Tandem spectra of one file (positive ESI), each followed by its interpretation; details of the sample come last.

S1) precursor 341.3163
74.0971/1000 = C4H12N+
75.1005/62
80.9485/209
90.9772/317
95.0860/78 = C7H11+
98.0692/45
102.8483/60
135.9699/47
163.0755/53
177.9577/65
202.9594/55
204.9571/59
228.2335/64 = C14H30NO+ (C6H11NO lost)
235.8648/59
296.2562/66
313.3796/65
Result: Tentative composition C20H41N2O2+. Confidence 0.65. Retention time: 4.8 min.
Ranked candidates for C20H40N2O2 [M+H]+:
- 41% N,N,N',N'-tetraethyldodecanediamide, CCN(CC)C(=O)CCCCCCCCCCC(=O)N(CC)CC
- 59% something else

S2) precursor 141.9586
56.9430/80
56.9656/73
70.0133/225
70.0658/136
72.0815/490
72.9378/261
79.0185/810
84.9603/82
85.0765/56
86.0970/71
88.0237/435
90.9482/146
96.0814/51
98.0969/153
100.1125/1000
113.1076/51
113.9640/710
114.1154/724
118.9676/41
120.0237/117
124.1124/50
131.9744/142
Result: Reads as iron adduct ion (FeC3H4NO2+). This scan alone may not settle the call. Confidence 0.95. Retention time: 4.8 min.

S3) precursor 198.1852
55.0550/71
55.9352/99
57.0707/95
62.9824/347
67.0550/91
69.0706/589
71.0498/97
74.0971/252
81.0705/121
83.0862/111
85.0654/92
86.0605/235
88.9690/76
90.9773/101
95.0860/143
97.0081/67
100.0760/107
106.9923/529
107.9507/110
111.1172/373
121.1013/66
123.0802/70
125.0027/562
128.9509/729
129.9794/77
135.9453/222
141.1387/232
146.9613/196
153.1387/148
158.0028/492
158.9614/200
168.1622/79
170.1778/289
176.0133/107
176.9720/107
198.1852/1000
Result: Likely inorganic or metal-containing ion. This scan alone may not settle the call. Confidence 0.78. Retention time: 4.8 min.

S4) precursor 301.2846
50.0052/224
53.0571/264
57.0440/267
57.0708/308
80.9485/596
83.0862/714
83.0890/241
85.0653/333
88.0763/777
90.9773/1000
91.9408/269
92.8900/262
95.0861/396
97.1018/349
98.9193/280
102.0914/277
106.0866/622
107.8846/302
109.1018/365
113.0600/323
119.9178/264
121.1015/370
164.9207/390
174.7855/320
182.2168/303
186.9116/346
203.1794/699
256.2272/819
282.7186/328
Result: Tentative composition C17H37N2O2+. This scan alone may not settle the call. Some main peaks are unassigned, so the spectrum may be mixed. Retention time: 4.8 min.

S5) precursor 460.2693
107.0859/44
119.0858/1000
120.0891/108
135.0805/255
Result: Candidate ion formulas, none certain: C26H38NO6+, score 0.79. If C26H38NO6+: main product ions: 135.0805 C9H11O+, 119.0858 C9H11+, 107.0859 C8H11+. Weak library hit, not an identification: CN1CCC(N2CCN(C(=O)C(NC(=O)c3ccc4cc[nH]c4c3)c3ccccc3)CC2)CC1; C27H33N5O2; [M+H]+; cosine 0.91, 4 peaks. Retention time: 4.8 min.

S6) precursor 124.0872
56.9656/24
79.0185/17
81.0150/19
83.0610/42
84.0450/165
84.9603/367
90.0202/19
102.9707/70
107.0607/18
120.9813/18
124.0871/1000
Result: Tentative composition C6H10N3+. This scan alone may not settle the call. Retention time: 4.8 min.

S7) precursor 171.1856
67.0550/337 = C5H7+ (C5H16N2 lost)
72.0451/45
72.0815/76 = C4H10N+ (C6H13N lost)
83.0862/51 = C6H11+ (C4H12N2 lost)
86.0970/79 = C5H12N+ (C5H11N lost)
88.9532/58
89.0715/69
100.1125/1000 = C6H14N+ (C4H9N lost)
101.1158/79
109.1015/616
113.1076/63 = C6H13N2+ (C4H10 lost)
119.0858/58
128.1435/77 = C8H18N+ (C2H5N lost)
142.1466/162
148.9771/56
149.9405/46
150.0142/60
155.1066/96
171.1855/81 = precursor
Result: Likely formula C10H22N2 ([M+H]+, ion C10H23N2+). Confidence 0.84. Retention time: 4.8 min.

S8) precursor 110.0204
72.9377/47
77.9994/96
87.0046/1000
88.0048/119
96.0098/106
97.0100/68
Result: Reads as magnesium adduct ion (MgC2H4N3O+). This scan alone may not settle the call. Confidence 0.89. Retention time: 4.8 min.

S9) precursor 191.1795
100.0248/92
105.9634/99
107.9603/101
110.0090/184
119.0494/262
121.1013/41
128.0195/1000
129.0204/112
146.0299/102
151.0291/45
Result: Tentative composition C14H23+. This scan alone may not settle the call. Some main peaks are unassigned, so the spectrum may be mixed. Retention time: 4.9 min.

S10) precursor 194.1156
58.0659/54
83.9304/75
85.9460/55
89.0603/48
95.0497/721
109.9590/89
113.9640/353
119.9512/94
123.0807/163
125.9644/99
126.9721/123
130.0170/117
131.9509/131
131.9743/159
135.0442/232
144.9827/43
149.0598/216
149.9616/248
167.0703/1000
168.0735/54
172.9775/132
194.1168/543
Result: Likely inorganic or metal-containing ion. This scan alone may not settle the call. Confidence 0.78. Retention time: 4.9 min.

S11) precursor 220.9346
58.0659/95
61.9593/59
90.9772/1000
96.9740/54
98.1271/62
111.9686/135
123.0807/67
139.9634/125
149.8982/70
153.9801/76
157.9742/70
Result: Likely inorganic or metal-containing ion. Confidence 0.80. Retention time: 4.9 min.

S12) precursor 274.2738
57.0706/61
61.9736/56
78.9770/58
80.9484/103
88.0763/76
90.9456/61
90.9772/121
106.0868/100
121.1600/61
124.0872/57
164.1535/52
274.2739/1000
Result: Tentative composition C16H36NO2+. Retention time: 4.9 min.

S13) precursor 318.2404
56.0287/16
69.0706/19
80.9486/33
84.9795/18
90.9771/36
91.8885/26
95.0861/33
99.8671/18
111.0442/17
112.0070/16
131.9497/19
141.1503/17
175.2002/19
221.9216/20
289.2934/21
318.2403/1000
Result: Tentative composition C18H33NNaO2+. This ion alone may not settle the call. Retention time: 4.9 min.

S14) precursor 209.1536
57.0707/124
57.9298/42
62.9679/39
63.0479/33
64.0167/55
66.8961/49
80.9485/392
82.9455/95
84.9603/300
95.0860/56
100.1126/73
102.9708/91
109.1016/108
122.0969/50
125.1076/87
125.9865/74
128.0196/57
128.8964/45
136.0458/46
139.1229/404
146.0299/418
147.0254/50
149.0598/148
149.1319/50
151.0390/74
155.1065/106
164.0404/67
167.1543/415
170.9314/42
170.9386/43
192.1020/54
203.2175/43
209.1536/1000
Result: Ion formula C13H21O2+; adduct and structure open. This scan alone may not settle the call. Some main peaks are unassigned, so the spectrum may be mixed. Retention time: 4.9 min.

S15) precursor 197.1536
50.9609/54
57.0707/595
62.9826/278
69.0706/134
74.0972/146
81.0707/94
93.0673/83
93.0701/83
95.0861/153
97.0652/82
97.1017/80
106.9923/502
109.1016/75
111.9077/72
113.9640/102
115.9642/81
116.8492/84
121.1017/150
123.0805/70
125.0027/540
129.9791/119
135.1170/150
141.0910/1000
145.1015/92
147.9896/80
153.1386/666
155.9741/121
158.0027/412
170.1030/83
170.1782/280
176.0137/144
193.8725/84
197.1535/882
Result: Tentative composition C12H21O2+. Some main peaks are unassigned, so the spectrum may be mixed. Retention time: 5.0 min.

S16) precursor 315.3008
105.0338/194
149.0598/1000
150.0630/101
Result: Tentative composition C18H39N2O2+. This spectrum alone may not be enough to confirm it. Retention time: 5.0 min.

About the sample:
Mass spectrometer: Q Exactive
Study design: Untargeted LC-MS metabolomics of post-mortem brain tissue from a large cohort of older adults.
Run type: blank
Project: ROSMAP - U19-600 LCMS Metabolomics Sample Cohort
Tags: brain
